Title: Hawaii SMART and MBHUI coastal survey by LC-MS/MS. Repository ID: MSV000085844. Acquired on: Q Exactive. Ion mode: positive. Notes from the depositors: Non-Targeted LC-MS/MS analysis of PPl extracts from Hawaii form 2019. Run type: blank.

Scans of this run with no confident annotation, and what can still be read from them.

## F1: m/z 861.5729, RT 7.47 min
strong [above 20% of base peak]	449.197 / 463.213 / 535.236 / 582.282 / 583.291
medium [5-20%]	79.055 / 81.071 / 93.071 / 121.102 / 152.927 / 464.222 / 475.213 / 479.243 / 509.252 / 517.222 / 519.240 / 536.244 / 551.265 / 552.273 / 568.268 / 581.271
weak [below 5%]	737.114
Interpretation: By mass alone: 121.102 C9H13+, 81.071 C6H9+, 79.055 C6H7+. No formula scored well. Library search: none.

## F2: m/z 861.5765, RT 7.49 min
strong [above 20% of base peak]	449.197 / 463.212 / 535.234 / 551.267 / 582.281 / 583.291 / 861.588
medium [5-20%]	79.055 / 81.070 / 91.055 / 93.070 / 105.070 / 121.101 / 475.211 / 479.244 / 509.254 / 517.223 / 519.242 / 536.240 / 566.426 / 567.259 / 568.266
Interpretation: By mass alone: 121.101 C9H13+, 105.070 C8H9+, 93.070 C7H9+, 91.055 C7H7+, 81.070 C6H9+, 79.055 C6H7+. No formula scored well. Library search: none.

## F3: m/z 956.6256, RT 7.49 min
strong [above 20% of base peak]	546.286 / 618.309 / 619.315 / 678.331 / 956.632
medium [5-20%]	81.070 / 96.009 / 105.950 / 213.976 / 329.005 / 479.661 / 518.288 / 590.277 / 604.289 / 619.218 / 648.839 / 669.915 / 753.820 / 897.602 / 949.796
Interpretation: By mass alone: 96.009 C4H2NO2+, 81.070 C6H9+. No formula scored well. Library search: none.
